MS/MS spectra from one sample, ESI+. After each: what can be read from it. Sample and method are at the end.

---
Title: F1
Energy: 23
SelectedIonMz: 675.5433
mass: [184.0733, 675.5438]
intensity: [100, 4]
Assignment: Ion C37H76N2O6P+, likely [M+H]+ of C37H75N2O6P; structure open. This scan alone may not settle the call. Retention 381 s.
Annotated peaks: 184.0733 C5H15NO4P+ | 675.5438 precursor

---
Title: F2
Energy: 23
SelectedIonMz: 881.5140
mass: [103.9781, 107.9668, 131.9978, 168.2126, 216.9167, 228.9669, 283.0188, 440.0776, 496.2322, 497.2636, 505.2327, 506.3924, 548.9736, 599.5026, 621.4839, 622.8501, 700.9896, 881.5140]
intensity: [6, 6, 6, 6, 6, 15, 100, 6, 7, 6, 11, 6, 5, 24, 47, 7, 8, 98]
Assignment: Ion C45H79NaO13P+, likely [M+Na]+ of C45H79O13P; structure open. Class: Glycerophospholipids. Retention 382 s.
Annotated peaks: 283.0188 C6H13NaO9P+ | 497.2636 C24H43NaO7P+ | 505.2327 C25H39NaO7P+ | 881.5140 precursor

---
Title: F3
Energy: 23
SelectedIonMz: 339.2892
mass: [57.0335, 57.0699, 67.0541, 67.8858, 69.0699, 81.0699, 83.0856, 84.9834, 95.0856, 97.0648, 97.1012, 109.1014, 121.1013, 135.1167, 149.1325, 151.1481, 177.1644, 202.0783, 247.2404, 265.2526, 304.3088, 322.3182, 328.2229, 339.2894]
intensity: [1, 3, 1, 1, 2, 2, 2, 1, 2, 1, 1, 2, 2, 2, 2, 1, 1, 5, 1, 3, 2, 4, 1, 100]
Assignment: The ion is C21H39O3+. Retention 388 s.
Annotated peaks: 57.0335 C3H5O+ | 57.0699 C4H9+ | 67.0541 C5H7+ | 69.0699 C5H9+ | 81.0699 C6H9+ | 83.0856 C6H11+ | 95.0856 C7H11+ | 97.0648 C6H9O+ | 97.1012 C7H13+ | 109.1014 C8H13+ | 121.1013 C9H13+ | 135.1167 C10H15+ | 149.1325 C11H17+ | 151.1481 C11H19+ | 177.1644 C13H21+ | 265.2526 C18H33O+ (loss of C3H6O2) | 339.2894 precursor

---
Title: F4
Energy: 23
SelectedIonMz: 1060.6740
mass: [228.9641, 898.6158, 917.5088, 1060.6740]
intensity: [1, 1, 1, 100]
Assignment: [M+Na]+ of C53H99NO18; a weak lead is iGb3Cer d18:1/17:0, CCCCCCCCCCCCCC=CC(O)C(COC1OC(CO)C(OC2OC(CO)C(O)C(OC3OC(CO)C(O)C(O)C3O)C2O)C(O)C1O)NC(=O)CCCCCCCCCCCCCCCC or something close to it. Class: Sphingolipids. Another ion of the same compound would help confirm this. Retention 393 s.
Annotated peaks: 917.5088 C44H78NaO18+ | 1060.6740 precursor

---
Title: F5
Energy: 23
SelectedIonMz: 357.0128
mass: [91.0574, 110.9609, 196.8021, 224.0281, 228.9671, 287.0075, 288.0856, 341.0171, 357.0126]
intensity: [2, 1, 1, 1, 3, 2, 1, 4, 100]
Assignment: Reads as siloxane background ion. This scan alone may not settle the call. Retention 401 s.

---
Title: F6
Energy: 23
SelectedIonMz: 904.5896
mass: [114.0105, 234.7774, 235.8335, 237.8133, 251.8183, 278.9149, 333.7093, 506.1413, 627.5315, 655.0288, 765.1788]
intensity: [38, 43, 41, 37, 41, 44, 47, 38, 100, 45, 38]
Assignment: Tentative composition C47H87NO13P+. Some main peaks are unassigned, so the spectrum may be mixed. Retention 401 s.

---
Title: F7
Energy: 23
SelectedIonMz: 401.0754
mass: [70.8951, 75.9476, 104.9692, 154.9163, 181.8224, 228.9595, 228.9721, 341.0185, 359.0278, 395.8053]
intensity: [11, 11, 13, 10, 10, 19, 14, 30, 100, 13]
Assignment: Reads as inorganic or metal-containing ion. Retention 401 s.

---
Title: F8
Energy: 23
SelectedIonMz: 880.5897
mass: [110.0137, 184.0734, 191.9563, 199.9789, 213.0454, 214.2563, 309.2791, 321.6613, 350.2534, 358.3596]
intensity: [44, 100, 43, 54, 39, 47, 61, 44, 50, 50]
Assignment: Tentative composition C45H87NO13P+. This scan alone may not settle the call. Retention 401 s.
Annotated peaks: 184.0734 C5H15NO4P+ | 309.2791 C20H37O2+ | 350.2534 C17H36NO6+

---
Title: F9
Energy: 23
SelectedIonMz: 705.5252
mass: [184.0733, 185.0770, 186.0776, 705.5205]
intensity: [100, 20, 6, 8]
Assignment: [M+H]+ of PC 30:1, C38H74NO8P. The selected precursor is its M+1 isotope peak. Retention 405 s.

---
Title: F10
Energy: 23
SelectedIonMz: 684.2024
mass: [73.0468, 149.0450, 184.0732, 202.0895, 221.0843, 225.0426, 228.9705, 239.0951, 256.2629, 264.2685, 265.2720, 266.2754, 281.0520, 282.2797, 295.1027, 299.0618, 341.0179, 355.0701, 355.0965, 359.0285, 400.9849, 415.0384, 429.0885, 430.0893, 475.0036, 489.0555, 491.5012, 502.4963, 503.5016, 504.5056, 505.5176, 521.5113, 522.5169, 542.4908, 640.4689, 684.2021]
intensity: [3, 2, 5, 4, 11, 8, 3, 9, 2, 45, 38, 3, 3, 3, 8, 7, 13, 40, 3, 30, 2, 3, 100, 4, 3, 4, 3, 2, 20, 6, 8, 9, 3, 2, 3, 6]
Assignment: Reads as siloxane background ion. Retention 405 s.

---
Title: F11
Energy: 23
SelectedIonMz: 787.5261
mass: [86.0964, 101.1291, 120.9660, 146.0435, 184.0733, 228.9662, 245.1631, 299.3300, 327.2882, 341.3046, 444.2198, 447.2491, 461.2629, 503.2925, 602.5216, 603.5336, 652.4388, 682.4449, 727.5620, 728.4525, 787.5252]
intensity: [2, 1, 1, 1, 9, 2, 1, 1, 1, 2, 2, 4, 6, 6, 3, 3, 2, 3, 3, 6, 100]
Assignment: Mass differences fit C3H9N to 728.4525. Formula: undetermined. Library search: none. Retention 411 s.

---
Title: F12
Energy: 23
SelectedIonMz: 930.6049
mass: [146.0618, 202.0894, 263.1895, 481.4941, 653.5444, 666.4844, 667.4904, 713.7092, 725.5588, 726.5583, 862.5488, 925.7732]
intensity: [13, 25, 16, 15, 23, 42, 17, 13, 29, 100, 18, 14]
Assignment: Tentative composition C49H89NO13P+. Retention 411 s.

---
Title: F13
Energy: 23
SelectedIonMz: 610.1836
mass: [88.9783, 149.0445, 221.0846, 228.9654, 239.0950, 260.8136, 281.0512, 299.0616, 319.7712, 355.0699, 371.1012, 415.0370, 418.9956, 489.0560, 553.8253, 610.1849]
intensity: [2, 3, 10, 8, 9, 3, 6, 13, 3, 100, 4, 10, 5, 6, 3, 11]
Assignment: Reads as siloxane background ion. Retention 412 s.

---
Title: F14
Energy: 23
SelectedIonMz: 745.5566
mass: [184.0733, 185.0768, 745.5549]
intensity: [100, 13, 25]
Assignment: Tentative composition C41H79NO8P+. Retention 417 s.

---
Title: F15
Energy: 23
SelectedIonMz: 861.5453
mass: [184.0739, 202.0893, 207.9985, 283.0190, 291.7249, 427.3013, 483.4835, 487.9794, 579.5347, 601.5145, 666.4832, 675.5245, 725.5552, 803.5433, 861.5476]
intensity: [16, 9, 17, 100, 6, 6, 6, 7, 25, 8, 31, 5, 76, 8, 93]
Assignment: Probably PI 34:0, C43H83O13P, as [M+Na]+. This scan alone may not settle the call. The spectrum may be mixed. Retention 417 s.
Annotated peaks: 184.0739 C9H12O4+• | 283.0190 C6H13NaO9P+ | 579.5347 C37H71O4+ | 601.5145 C37H70NaO4+ | 803.5433 C43H80O11P+ (loss of H3NaO2) | 861.5476 precursor

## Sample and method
Sample origin: Homo sapiens
MS platform: Thermo Orbitrap Exploris 240
Treatment: HCMV infection (TB40/E-GFP)
Strain: HFF-hTERT fibroblasts
Material: cultured fibroblast cells
Time: 24 hours post infection
Sample metadata: sample source: Primary human fibroblast cells (HFF); chromatography: Reversed phase; Phenomenex Kinetex C18 (100 x 2.1mm,2.6um)
Study: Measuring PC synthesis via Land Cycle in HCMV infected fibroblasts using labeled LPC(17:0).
